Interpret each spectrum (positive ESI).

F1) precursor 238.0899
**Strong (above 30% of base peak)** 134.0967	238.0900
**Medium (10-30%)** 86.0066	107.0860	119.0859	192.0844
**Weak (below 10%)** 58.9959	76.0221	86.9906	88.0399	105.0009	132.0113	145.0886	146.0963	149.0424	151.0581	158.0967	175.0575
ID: [M+H]+ of C12H15NO2S; a weak lead is 2-(3,4-dimethylphenyl)-1,3-thiazolidine-4-carboxylic acid, Cc1ccc(C2NC(C(=O)O)CS2)cc1C or something close to it. tR 196 s.
Chance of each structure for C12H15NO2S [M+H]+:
- 2-(3,5-dimethylphenyl)-1,3-thiazolidine-4-carboxylic acid, Cc1cc(C)cc(C2NC(C(=O)O)CS2)c1 0.30
- 2-(3,4-dimethylphenyl)-1,3-thiazolidine-4-carboxylic acid, Cc1ccc(C2NC(C(=O)O)CS2)cc1C 0.27
- 2-(2,5-dimethylphenyl)-1,3-thiazolidine-4-carboxylic acid, Cc1ccc(C)c(C2NC(C(=O)O)CS2)c1 0.03
- not listed 0.40
Fragment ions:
- 238.0900 precursor
- 192.0844 C11H14NS+ (CH2O2 lost)
- 175.0575 C11H11S+ (CH5NO2 lost)
- 158.0967 C11H12N+ (CH4O2S lost)
- 151.0581 C9H11S+ (C3H5NO2 lost)
- 149.0424 C9H9S+ (C3H7NO2 lost)
- 146.0963 C10H12N+ (C2H4O2S lost)
- 134.0967 C9H12N+
- 132.0113 C4H6NO2S+
- 119.0859 C9H11+
- 107.0860 C8H11+
- 105.0009 C3H5O2S+
- 88.0399 C3H6NO2+
- 86.9906 C3H3OS+
- 86.0066 C3H4NS+
- 58.9959 C2H3S+

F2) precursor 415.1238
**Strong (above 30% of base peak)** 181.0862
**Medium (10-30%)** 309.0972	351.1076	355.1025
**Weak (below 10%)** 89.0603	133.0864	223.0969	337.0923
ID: Best ion formula, uncertain: C18H23O11+. tR 224 s.
Fragment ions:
- 337.0923 C16H17O8+ (C2H6O3 lost)
- 309.0972 C15H17O7+
- 223.0969 C12H15O4+
- 181.0862 C10H13O3+
- 89.0603 C4H9O2+

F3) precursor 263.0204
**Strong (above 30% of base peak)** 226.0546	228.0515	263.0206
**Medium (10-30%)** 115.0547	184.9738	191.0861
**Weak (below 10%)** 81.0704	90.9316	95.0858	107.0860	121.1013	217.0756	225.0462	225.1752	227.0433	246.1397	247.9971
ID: Neutral losses: HCl to 227.0433, C6H6 to 184.9738. Fragments with one fitting formula: 115.0547 C9H7+, 95.0858 C7H11+. tR 289 s.

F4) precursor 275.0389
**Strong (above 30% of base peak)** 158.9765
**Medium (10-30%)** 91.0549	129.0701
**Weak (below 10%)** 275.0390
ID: Best ion formula, uncertain: C16H13Cl2+. tR 315 s.
Fragment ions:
- 275.0390 precursor
- 158.9765 C7H5Cl2+
- 129.0701 C10H9+
- 91.0549 C7H7+

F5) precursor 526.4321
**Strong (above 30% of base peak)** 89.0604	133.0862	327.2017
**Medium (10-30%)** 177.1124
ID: [M+NH4]+ of C27H56O8; a weak lead is CCCCCCCCCCCCCOCCOCCOCCOCCOCCOCCOCCO or something close to it. tR 441 s.
Chance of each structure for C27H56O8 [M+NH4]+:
- CCCCCCCCCCCCCOCCOCCOCCOCCOCCOCCOCCO 0.67
- CC(C)CCCCCCCCCCOCCOCCOCCOCCOCCOCCOCCO 0.04
- not listed 0.29
Fragment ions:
- 327.2017 C14H31O8+

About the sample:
Organism: Homo sapiens
MS platform: Q Exactive
Study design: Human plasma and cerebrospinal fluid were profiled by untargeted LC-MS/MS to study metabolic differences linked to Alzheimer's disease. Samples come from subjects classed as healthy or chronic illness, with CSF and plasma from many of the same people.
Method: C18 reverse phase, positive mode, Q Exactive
Material: blood plasma
Extract: methanol-water (4:1)
Clinical group: healthy
Dataset: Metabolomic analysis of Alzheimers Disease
